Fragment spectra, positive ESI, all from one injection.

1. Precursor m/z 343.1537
105.034/100% [C7H5O+];106.035/5%;128.108/5%;163.076/77% [C10H11O2+];164.079/12%;199.149/4%
Best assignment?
Tentatively Di(propylene glycol) dibenzoate, CC(COCC(C)OC(=O)c1ccccc1)OC(=O)c1ccccc1 (C20H22O5, [M+H]+). Class: Benzene and substituted derivatives. Observed at 2.8 min.
Candidates for C20H22O5 [M+H]+, with the chance of each: Di(propylene glycol) dibenzoate, CC(COCC(C)OC(=O)c1ccccc1)OC(=O)c1ccccc1 0.60 | 2-(2-benzoyloxypropoxy)propyl benzoate, CC(COC(=O)c1ccccc1)OCC(C)OC(=O)c1ccccc1 0.11 | 3-(3-benzoyloxypropoxy)propyl benzoate, O=C(OCCCOCCCOC(=O)c1ccccc1)c1ccccc1 0.10 | 2-(1-benzoyloxypropan-2-yloxy)propyl benzoate, CC(COC(=O)c1ccccc1)OC(C)COC(=O)c1ccccc1 0.09 | not listed 0.10

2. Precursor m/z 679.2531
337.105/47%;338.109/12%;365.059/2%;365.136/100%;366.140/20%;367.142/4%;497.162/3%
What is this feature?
Formula candidates: C33H44O13P+, score 0.12. Observed at 2.8 min.

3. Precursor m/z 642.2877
196.133/35% [C11H18NO2+];230.137/21% [C11H20NO4+];318.182/25% [C17H24N3O3+];396.191/100%;397.198/33%;426.201/37%;444.211/44%;462.221/18%;
602.022/22%;606.269/26% [C29H40N3O11+ (2 H2O lost)]
Annotation?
Tentative composition C29H44N3O13+. Observed at 2.9 min.

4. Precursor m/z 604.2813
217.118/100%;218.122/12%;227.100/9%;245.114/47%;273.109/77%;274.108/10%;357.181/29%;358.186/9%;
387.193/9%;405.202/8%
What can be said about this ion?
Not annotated. Observed at 3.0 min.

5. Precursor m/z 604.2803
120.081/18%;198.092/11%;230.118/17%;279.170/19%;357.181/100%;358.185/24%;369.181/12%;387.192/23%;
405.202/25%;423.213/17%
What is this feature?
Formula candidates: C28H46NO11S+, score 0.08. Observed at 3.1 min.

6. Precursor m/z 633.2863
150.093/14% [C9H12NO+];210.113/10%;213.123/16%;216.123/11%;309.184/13%;387.191/100%;388.192/26%;417.205/20%;
435.214/12%;597.268/8%
What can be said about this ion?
Tentative composition C27H42N6NaO10+. This ion alone may not settle the call. Observed at 3.1 min.

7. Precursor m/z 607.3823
169.134/24% [C9H17N2O+];197.129/70% [C10H17N2O2+];198.131/9%;213.124/100% [C10H17N2O3+];214.127/11%;296.197/84% [C15H26N3O3+];297.201/14%;367.271/11%;
395.266/33%;396.268/8%
Which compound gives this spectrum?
Tentatively CC(C)C(NC(=O)C1CCCN1)C(=O)NC(C(=O)NC(C(=O)N1CCCC1C(=O)N1CCCC1C(=O)O)C(C)C)C(C)C or a related isomer (C30H50N6O7, [M+H]+). Class: Polypeptides. Observed at 3.1 min.
Candidates for C30H50N6O7 [M+H]+, with the chance of each: CC(C)C(NC(=O)C1CCCN1)C(=O)NC(C(=O)NC(C(=O)N1CCCC1C(=O)N1CCCC1C(=O)O)C(C)C)C(C)C 0.65 | CC(C)C(N)C(=O)N1CCCC1C(=O)NC(C(=O)NC(C(=O)N1CCCC1C(=O)N1CCCC1C(=O)O)C(C)C)C(C)C (in silico) 0.04 | not listed 0.31

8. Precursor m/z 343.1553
105.034/100% [C7H5O+];106.036/6%;128.107/5%;150.985/3%;163.076/87% [C10H11O2+];164.082/11%;188.072/8%;215.023/6%
Best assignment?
Tentatively Di(propylene glycol) dibenzoate, CC(COCC(C)OC(=O)c1ccccc1)OC(=O)c1ccccc1 (C20H22O5, [M+H]+). Class: Benzene and substituted derivatives. Observed at 3.2 min.
Candidates for C20H22O5 [M+H]+, with the chance of each: Di(propylene glycol) dibenzoate, CC(COCC(C)OC(=O)c1ccccc1)OC(=O)c1ccccc1 0.60 | 2-(2-benzoyloxypropoxy)propyl benzoate, CC(COC(=O)c1ccccc1)OCC(C)OC(=O)c1ccccc1 0.11 | 3-(3-benzoyloxypropoxy)propyl benzoate, O=C(OCCCOCCCOC(=O)c1ccccc1)c1ccccc1 0.10 | 2-(1-benzoyloxypropan-2-yloxy)propyl benzoate, CC(COC(=O)c1ccccc1)OC(C)COC(=O)c1ccccc1 0.09 | not listed 0.10

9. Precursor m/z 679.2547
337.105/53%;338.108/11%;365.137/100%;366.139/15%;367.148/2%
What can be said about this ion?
Tentative composition C38H40NaO10+. This ion alone may not settle the call. Observed at 3.3 min.

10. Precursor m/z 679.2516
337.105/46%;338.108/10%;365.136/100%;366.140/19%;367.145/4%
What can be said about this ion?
Tentative composition C38H40NaO10+. This ion alone may not settle the call. Observed at 3.3 min.

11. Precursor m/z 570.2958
86.098/5% [C5H12N+];146.065/7% [C6H12NOS+];164.109/6%;213.124/100% [C10H17N2O3+];214.126/7%;217.099/7%;245.098/14%;323.197/33%;
337.104/7%;365.131/6%
Annotation?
Likely formula C26H43N5O7S ([M+H]+, ion C26H44N5O7S+). Class: Polypeptides. Observed at 3.3 min.

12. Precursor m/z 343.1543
105.034/85% [C7H5O+];106.039/10%;163.076/100% [C10H11O2+];164.080/11%;215.022/6%;341.267/3%
What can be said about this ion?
Tentatively Di(propylene glycol) dibenzoate, CC(COCC(C)OC(=O)c1ccccc1)OC(=O)c1ccccc1 (C20H22O5, [M+H]+). Class: Benzene and substituted derivatives. Observed at 3.8 min.
Candidates for C20H22O5 [M+H]+, with the chance of each: Di(propylene glycol) dibenzoate, CC(COCC(C)OC(=O)c1ccccc1)OC(=O)c1ccccc1 0.61 | 2-(2-benzoyloxypropoxy)propyl benzoate, CC(COC(=O)c1ccccc1)OCC(C)OC(=O)c1ccccc1 0.11 | 3-(3-benzoyloxypropoxy)propyl benzoate, O=C(OCCCOCCCOC(=O)c1ccccc1)c1ccccc1 0.10 | 2-(1-benzoyloxypropan-2-yloxy)propyl benzoate, CC(COC(=O)c1ccccc1)OC(C)COC(=O)c1ccccc1 0.09 | not listed 0.09

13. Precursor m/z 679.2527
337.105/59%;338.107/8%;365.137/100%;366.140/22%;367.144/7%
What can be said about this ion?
Formula candidates: C40H39O10+, score 0.16. Observed at 3.8 min.

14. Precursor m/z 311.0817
92.051/16% [C6H6N+ from *c1ccc(N)cc1];108.045/30% [C6H6NO+];149.060/12% [C9H9O2+];154.062/10% [C6H8N3O2+ from *Nc1cc(OC)nc(OC)n1];156.012/42% [C6H6NO2S+ from *S(=O)(=O)c1ccc(N)cc1];156.078/100% [C6H10N3O2+ from *Nc1cc(OC)nc(OC)n1];157.081/9%;173.059/8%;
245.104/11% [C12H13N4O2+ (H2O2S lost)];311.081/20% [C12H15N4O4S+ precursor]
What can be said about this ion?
[M+H]+ of C12H14N4O4S, probably Sulfadimethoxine, COc1cc(NS(=O)(=O)c2ccc(N)cc2)nc(OC)n1. Class: Benzene and substituted derivatives. Observed at 3.8 min.
Candidates for C12H14N4O4S [M+H]+, with the chance of each: Sulfadimethoxine, COc1cc(NS(=O)(=O)c2ccc(N)cc2)nc(OC)n1 0.79 | sulphamoprine, COc1cc(OC)nc(NS(=O)(=O)c2ccc(N)cc2)n1 0.09 | Sulfadoxine, COc1ncnc(NS(=O)(=O)c2ccc(N)cc2)c1OC 0.05 | not listed 0.07

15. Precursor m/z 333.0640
105.034/30% [C7H5O+];106.037/4%;149.061/100% [C9H9O2+];150.064/12%;197.013/2%;241.099/2%;255.113/4%;333.063/5% [C12H14N4NaO4S+ precursor]
What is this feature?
[M+Na]+ of C12H14N4O4S, probably Sulfadimethoxine, COc1cc(NS(=O)(=O)c2ccc(N)cc2)nc(OC)n1. Class: Benzene and substituted derivatives. This ion alone may not settle the call. Observed at 3.9 min.

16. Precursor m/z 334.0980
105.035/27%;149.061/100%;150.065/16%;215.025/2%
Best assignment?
No annotation. Observed at 4.2 min.

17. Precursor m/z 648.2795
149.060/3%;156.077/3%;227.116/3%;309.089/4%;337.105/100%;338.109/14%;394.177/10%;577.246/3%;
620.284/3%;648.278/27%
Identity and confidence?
Formula candidates: C36H42NO10+, score 0.55; C31H42N3O12+, score 0.20. The first would be C36H41NO10 as [M+H]+. Observed at 4.4 min.

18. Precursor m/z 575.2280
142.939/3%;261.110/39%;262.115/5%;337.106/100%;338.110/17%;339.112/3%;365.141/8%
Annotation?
Tentative composition C31H36NaO9+. Observed at 4.6 min.

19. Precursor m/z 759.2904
297.126/26%;298.131/3%;299.138/3%;473.160/3%;583.257/100% [C33H35N4O6+];584.260/38%;585.261/5%;625.271/2%;
741.278/3%;759.291/30% [C39H43N4O12+ precursor]
What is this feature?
Likely formula C39H42N4O12 ([M+H]+, ion C39H43N4O12+). Class: Tetrapyrroles and derivatives. A better scan would help confirm this. Observed at 4.9 min.

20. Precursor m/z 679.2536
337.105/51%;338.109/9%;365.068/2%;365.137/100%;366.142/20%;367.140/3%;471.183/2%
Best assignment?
Formula candidates: C40H39O10+, score 0.20. Observed at 4.9 min.

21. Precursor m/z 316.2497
85.030/28% [C4H5O2+];105.035/39% [C7H5O+];106.038/4%;144.103/3%;149.061/100% [C9H9O2+];150.064/12%;257.177/3%;316.251/6% [C17H34NO4+ precursor]
Which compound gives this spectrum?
Tentative composition C17H34NO4+. Observed at 5.0 min.

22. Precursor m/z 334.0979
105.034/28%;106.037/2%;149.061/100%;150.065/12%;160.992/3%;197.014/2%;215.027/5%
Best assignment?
Unknown. Observed at 5.3 min.

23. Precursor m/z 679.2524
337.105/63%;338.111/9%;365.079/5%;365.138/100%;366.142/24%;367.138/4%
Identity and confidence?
Formula candidates: C40H39O10+, score 0.21. Observed at 5.4 min.

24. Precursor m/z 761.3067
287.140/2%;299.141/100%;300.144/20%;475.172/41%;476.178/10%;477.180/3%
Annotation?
Tentatively Bilirubin glucuronide, C=CC1=C(C)C(=Cc2[nH]c(Cc3[nH]c(C=C4NC(=O)C(C)=C4C=C)c(C)c3CCC(=O)O)c(CCC(=O)OC3OC(C(=O)O)C(O)C(O)C3O)c2C)NC1=O or a related isomer (C39H44N4O12, [M+H]+). Class: Tetrapyrroles and derivatives. Observed at 5.5 min.
Candidates for C39H44N4O12 [M+H]+, with the chance of each: Bilirubin glucuronide, C=CC1=C(C)C(=Cc2[nH]c(Cc3[nH]c(C=C4NC(=O)C(C)=C4C=C)c(C)c3CCC(=O)O)c(CCC(=O)OC3OC(C(=O)O)C(O)C(O)C3O)c2C)NC1=O 0.23 | mono(glucosyluronic acid)bilirubin, C=CC1=C(C)C(=Cc2[nH]c(Cc3[nH]c(C=C4NC(=O)C(C)=C4C=C)c(C)c3CCC(=O)OC3OC(C(=O)O)C(O)C(O)C3O)c(CCC(=O)O)c2C)NC1=O 0.21 | C=CC1=C(C)C(=Cc2[nH]c(Cc3[nH]c(C=C4NC(=O)C(C)=C4C=C)c(C)c3CCC(=O)O)c(CCC(=O)OC3C(O)C(O)OC(C(=O)O)C3O)c2C)NC1=O 0.03 | C=CC1=C(C)C(=Cc2[nH]c(Cc3[nH]c(C=C4NC(=O)C(C)=C4C=C)c(C)c3CCC(=O)O)c(CCC(=O)OC3C(O)OC(C(=O)O)C(O)C3O)c2C)NC1=O 0.03 | not listed 0.50

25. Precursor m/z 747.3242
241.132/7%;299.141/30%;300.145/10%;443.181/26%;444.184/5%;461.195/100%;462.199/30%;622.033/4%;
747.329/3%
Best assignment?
Tentatively C=CC1=C(C)C(=Cc2[nH]c(Cc3[nH]c(C=C4NC(=O)C(C)=C4C=C)c(C)c3CCC(=O)OCC3OC(O)C(O)C(O)C3O)c(CCC(=O)O)c2C)NC1=O or a related isomer (C39H46N4O11, [M+H]+). Observed at 5.6 min.
Candidates for C39H46N4O11 [M+H]+, with the chance of each: C=CC1=C(C)C(=Cc2[nH]c(Cc3[nH]c(C=C4NC(=O)C(C)=C4C=C)c(C)c3CCC(=O)OCC3OC(O)C(O)C(O)C3O)c(CCC(=O)O)c2C)NC1=O 0.08 | C=CC1=C(C)C(=Cc2[nH]c(Cc3[nH]c(C=C4NC(=O)C(C)=C4C=C)c(C)c3CCC(=O)O)c(CCC(=O)OC3OC(CO)C(O)C(O)C3O)c2C)NC1=O 0.08 | C=CC1=C(C)C(=Cc2[nH]c(Cc3[nH]c(C=C4NC(=O)C(C)=C4C=C)c(C)c3CCC(=O)O)c(CCC(=O)OC3C(O)OC(CO)C(O)C3O)c2C)NC1=O (in silico) 0.03 | not listed 0.81

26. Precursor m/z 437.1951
105.035/3% [C7H5O+];149.060/5% [C9H9O2+];215.024/11%;303.121/3%;437.197/100% [C24H30NaO6+ precursor]
What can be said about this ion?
Tentative composition C24H30NaO6+. A better scan would help confirm this. Observed at 5.8 min.
Candidates for C24H30O6 [M+Na]+, with the chance of each: Eplerenone, COC(=O)C1CC2=CC(=O)CCC2(C)C23OC2CC2(C)C(CCC24CCC(=O)O4)C13 0.21 | Dimethyldibenzylidene sorbitol, Cc1ccc(C2OC3COC(c4ccc(C)c(C)c4)OC3C(C(O)CO)O2)cc1C 0.05 | CCc1ccc(C2OC3COC(c4ccc(CC)cc4)OC3C(C(O)CO)O2)cc1 0.03 | not listed 0.71

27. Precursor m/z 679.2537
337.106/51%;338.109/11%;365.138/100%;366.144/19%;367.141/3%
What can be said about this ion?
Formula candidates: C40H39O10+, score 0.16. Observed at 5.9 min.

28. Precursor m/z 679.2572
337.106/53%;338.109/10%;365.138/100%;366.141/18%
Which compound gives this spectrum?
Formula candidates: C33H43O15+, score 0.32; C31H44NaO15+, score 0.08; C28H43N2O17+, score 0.08. Observed at 5.9 min.

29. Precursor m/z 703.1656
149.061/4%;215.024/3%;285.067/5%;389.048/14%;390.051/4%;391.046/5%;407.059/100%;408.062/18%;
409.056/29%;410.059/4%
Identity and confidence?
Formula candidates: C28H35N2O17S+, score 0.21. Observed at 6.0 min.

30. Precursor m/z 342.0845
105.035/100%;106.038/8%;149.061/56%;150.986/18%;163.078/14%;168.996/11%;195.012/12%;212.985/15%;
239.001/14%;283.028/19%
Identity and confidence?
Formula candidates: C13H17N3O6P+, score 0.09. Observed at 6.0 min.

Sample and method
Source: Homo sapiens
MS platform: maXis
Preparation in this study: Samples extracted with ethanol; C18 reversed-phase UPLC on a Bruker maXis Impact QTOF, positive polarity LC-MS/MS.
Clinical group: healthy late preterm infant
Method: C18 RP-UPLC maXis Impact positive mode
Material: feces
Repository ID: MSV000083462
